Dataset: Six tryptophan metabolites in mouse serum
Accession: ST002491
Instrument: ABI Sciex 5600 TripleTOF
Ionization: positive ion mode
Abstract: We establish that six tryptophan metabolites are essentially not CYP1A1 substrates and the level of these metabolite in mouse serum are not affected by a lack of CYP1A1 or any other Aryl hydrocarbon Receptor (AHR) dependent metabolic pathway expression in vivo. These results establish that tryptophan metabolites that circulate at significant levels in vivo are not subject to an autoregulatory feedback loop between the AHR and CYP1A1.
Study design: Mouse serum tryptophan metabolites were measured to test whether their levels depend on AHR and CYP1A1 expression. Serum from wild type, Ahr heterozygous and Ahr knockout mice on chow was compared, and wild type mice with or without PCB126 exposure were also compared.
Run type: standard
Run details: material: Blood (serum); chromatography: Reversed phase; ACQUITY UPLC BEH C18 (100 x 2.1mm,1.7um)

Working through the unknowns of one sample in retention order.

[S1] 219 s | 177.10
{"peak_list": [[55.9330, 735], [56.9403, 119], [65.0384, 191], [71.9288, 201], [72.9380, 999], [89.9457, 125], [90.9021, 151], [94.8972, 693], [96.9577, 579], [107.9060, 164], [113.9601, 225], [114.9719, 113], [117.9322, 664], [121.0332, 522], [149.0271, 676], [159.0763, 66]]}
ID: No confident formula. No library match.

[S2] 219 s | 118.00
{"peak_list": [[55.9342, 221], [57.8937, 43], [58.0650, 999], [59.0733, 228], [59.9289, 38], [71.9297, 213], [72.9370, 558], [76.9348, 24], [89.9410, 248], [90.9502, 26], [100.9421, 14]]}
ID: Reads as inorganic or metal-containing ion. Confidence 0.80.

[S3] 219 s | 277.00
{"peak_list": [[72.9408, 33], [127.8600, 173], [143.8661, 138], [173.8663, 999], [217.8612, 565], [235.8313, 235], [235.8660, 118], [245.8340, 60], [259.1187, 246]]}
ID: Reads as inorganic or metal-containing ion. Confidence 0.80.

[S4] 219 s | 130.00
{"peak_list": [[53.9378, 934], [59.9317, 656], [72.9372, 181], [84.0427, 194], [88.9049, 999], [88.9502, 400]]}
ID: Reads as inorganic or metal-containing ion. This scan alone may not settle the call. Confidence 0.78.

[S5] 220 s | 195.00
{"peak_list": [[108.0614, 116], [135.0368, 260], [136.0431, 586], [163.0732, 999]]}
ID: Reads as inorganic or metal-containing ion. This scan alone may not settle the call. Confidence 0.78.

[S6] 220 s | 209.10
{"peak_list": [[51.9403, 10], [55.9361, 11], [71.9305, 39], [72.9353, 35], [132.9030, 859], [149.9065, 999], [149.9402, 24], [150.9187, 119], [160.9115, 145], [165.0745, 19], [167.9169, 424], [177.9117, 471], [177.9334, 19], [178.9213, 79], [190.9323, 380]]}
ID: Reads as inorganic or metal-containing ion. Confidence 0.80. The spectrum may be mixed.

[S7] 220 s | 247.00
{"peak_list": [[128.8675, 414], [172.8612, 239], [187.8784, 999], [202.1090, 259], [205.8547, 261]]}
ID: Reads as inorganic or metal-containing ion. This scan alone may not settle the call. Confidence 0.78.

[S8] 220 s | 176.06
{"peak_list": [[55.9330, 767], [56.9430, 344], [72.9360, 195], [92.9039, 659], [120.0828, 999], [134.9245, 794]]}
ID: Reads as inorganic or metal-containing ion. This scan alone may not settle the call. Confidence 0.78.

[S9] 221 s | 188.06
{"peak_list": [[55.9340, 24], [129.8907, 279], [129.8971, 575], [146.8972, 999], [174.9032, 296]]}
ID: Reads as inorganic or metal-containing ion. This scan alone may not settle the call. Confidence 0.78.

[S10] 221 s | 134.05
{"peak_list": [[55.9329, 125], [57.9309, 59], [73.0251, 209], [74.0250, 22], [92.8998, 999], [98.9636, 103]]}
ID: Reads as inorganic or metal-containing ion. Confidence 0.80.

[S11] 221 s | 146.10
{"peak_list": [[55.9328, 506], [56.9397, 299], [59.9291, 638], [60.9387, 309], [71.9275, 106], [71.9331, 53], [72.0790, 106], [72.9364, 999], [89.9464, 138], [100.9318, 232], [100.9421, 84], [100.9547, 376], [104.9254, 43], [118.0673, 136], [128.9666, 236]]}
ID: Reads as inorganic or metal-containing ion. Confidence 0.80.

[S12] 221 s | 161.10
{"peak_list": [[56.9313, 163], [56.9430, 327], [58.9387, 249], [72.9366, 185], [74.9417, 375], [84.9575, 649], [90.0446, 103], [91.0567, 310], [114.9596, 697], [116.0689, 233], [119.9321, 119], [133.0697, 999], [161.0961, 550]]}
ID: Reads as inorganic or metal-containing ion. This scan alone may not settle the call. Confidence 0.78.

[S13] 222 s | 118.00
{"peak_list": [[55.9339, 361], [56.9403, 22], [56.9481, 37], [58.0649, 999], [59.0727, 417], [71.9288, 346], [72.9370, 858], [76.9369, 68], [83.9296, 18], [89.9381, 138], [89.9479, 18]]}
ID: Reads as inorganic or metal-containing ion. Confidence 0.80.

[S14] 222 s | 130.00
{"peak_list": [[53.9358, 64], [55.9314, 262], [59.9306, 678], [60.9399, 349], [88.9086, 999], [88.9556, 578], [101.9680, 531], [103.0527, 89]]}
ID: Reads as inorganic or metal-containing ion. Confidence 0.80.

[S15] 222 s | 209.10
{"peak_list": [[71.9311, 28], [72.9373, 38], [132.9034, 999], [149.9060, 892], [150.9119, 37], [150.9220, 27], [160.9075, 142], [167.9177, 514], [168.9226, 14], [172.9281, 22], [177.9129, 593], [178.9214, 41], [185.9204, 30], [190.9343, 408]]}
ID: Reads as inorganic or metal-containing ion. Confidence 0.80.

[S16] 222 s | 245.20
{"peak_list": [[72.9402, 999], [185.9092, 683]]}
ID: Reads as inorganic or metal-containing ion. This scan alone may not settle the call. Confidence 0.78.
